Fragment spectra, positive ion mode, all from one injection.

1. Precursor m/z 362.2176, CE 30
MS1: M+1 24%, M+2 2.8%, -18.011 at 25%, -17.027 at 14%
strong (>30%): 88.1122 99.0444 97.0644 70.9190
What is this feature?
Best ion formula, uncertain: C17H32NO7+. This scan alone may not settle the call. Retention 943 s.
Peak formulas, by exact mass: 99.0444 C5H7O2+ | 97.0644 C6H9O+

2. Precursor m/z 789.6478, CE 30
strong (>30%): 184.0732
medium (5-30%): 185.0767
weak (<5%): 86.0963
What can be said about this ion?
Best ion formula, uncertain: C44H90N2O7P+. The spectrum may be mixed. Retention 943 s.
Peak formulas, by exact mass: 184.0732 C5H15NO4P+

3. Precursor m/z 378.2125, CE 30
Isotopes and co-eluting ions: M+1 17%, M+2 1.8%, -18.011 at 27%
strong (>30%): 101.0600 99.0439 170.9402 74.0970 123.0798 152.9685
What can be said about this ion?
Composition C17H32NO8+; not identified further. This scan alone may not settle the call. Retention 943 s.
Peak formulas, by exact mass: 123.0798 C8H11O+ | 101.0600 C5H9O2+ | 99.0439 C5H7O2+ | 74.0970 C4H12N+

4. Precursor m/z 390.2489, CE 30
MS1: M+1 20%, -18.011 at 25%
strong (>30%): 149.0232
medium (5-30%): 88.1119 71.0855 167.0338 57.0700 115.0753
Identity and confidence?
Best ion formula, uncertain: C19H36NO7+. Another ion of the same compound would help confirm this. Retention 943 s.
Peak formulas, by exact mass: 167.0338 C8H7O4+ | 149.0232 C8H5O3+ | 115.0753 C6H11O2+ | 88.1119 C5H14N+ | 71.0855 C5H11+ | 57.0700 C4H9+

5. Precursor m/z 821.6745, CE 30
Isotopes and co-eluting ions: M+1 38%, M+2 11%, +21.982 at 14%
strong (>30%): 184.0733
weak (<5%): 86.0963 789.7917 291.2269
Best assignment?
Best ion formula, uncertain: C45H94N2O8P+. Retention 943 s.
Peak formulas, by exact mass: 184.0733 C5H15NO4P+

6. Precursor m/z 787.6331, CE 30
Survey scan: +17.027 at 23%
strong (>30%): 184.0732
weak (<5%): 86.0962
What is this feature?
Best ion formula, uncertain: C44H88N2O7P+. Retention 943 s.
Peak formulas, by exact mass: 184.0732 C5H15NO4P+

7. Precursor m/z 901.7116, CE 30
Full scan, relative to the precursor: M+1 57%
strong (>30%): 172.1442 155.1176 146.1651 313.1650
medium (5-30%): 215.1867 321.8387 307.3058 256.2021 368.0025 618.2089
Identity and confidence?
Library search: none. No confident formula. Fragments with one fitting formula: 172.1442 C8H18N3O+, 155.1176 C8H15N2O+, 146.1651 C7H20N3+. Retention 943 s.

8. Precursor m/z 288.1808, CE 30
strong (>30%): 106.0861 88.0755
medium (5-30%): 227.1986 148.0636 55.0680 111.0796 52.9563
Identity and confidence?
Composition C14H26NO5+; not identified further. This scan alone may not settle the call. The spectrum may be mixed. Retention 943 s.
Peak formulas, by exact mass: 111.0796 C7H11O+ | 106.0861 C4H12NO2+ | 88.0755 C4H10NO+

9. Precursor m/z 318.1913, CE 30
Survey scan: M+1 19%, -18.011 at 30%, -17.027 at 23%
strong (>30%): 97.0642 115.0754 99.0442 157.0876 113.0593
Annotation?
Composition C15H28NO6+; not identified further. This scan alone may not settle the call. Retention 944 s.
Peak formulas, by exact mass: 157.0876 C11H11N+• | 115.0754 C6H11O2+ | 113.0593 C6H9O2+ | 99.0442 C5H7O2+ | 97.0642 C6H9O+

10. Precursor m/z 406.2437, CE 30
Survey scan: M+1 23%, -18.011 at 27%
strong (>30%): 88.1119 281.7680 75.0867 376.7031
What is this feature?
Best ion formula, uncertain: C19H36NO8+. This scan alone may not settle the call. Much of the strong signal is not assigned to this ion. Retention 944 s.

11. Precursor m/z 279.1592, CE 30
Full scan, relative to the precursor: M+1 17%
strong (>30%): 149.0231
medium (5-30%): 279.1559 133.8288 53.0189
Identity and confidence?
Best ion formula, uncertain: C16H23O4+. Likely class: Benzene and substituted derivatives. Retention 944 s.
Structure candidates for C16H22O4 [M+H]+, most likely first: Dibutyl phthalate, CCCCOC(=O)c1ccccc1C(=O)OCCCC, p=0.26 | Octyl hydrogen phthalate, CCCCCCCCOC(=O)c1ccccc1C(=O)O, p=0.04 | Diisobutyl phthalate, CC(C)COC(=O)c1ccccc1C(=O)OCC(C)C, p=0.04 | not listed, p=0.66
Peak formulas, by exact mass: 279.1559 C16H23O4+ precursor | 149.0231 C8H5O3+

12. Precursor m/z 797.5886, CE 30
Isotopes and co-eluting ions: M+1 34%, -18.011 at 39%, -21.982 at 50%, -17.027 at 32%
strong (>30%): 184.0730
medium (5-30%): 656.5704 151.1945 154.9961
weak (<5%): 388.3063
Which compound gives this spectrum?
Composition C45H83NO8P+; not identified further. Likely class: Glycerophospholipids. What was isolated is the M+1 isotope of that ion. Retention 944 s.

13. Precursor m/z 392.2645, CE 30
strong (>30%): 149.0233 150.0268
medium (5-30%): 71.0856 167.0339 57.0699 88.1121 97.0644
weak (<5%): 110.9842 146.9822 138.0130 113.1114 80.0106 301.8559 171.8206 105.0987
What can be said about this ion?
Best ion formula, uncertain: C19H38NO7+. Another ion of the same compound would help confirm this. The spectrum may be mixed. Retention 945 s.
Peak formulas, by exact mass: 167.0339 C8H7O4+ | 149.0233 C8H5O3+ | 97.0644 C6H9O+ | 88.1121 C5H14N+ | 71.0856 C5H11+ | 57.0699 C4H9+

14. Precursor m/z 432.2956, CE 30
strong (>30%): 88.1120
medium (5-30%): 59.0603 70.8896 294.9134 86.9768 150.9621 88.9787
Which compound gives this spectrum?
Best ion formula, uncertain: C22H42NO7+. This scan alone may not settle the call. Much of the strong signal is not assigned to this ion. The spectrum may be mixed. Retention 945 s.

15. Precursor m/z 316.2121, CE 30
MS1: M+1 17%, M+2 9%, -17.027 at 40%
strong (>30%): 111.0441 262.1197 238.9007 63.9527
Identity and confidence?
Best ion formula, uncertain: C16H30NO5+. This scan alone may not settle the call. Much of the strong signal is not assigned to this ion. Retention 945 s.

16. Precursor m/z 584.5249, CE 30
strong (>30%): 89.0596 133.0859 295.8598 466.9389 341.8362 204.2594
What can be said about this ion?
Best ion formula, uncertain: C35H70NO5+. The spectrum may be mixed. Retention 945 s.

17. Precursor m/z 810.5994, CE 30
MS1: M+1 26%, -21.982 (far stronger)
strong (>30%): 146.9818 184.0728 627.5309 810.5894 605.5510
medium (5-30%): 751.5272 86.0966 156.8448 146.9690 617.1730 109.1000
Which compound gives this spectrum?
Composition C44H86NNaO8P+; not identified further. This scan alone may not settle the call. Retention 945 s.
Peak formulas, by exact mass: 810.5894 C44H86NNaO8P+ precursor | 627.5309 C39H72NaO4+ | 146.9818 C2H5NaO4P+ | 86.0966 C5H12N+

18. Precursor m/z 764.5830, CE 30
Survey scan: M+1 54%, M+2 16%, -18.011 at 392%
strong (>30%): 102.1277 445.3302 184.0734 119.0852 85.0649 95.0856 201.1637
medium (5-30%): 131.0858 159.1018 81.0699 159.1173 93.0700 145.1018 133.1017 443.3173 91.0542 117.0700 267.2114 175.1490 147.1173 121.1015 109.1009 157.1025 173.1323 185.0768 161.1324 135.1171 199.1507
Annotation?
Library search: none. No confident formula. Fragments with one fitting formula: 173.1323 C13H17+, 161.1324 C12H17+, 119.0852 C9H11+, 117.0700 C9H9+, 109.1009 C8H13+, 102.1277 C6H16N+, 95.0856 C7H11+, 93.0700 C7H9+, 91.0542 C7H7+, 85.0649 C5H9O+, 81.0699 C6H9+. Possible markers: 91.0542 (benzyl or tropylium). Retention 946 s.

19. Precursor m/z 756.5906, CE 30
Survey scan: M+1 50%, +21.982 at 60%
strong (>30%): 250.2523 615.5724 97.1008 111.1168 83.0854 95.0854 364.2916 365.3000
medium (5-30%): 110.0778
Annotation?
Likely the lipid PE 38:1 (C43H84NO8P, [M+H-H2O]+). Retention 946 s.
Peak formulas, by exact mass: 250.2523 C17H32N+ | 111.1168 C8H15+ | 97.1008 C7H13+ | 95.0854 C7H11+ | 83.0854 C6H11+

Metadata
Organism: Caenorhabditis elegans
Acquired on: Thermo Orbitrap ID-X Tribrid
Medium: NGM plates with OP50, 51 mM NaCl
Time: day 1 adult
Method: positive mode lipidomics, C18
Material: whole worms (day 1 adults)
Genotype: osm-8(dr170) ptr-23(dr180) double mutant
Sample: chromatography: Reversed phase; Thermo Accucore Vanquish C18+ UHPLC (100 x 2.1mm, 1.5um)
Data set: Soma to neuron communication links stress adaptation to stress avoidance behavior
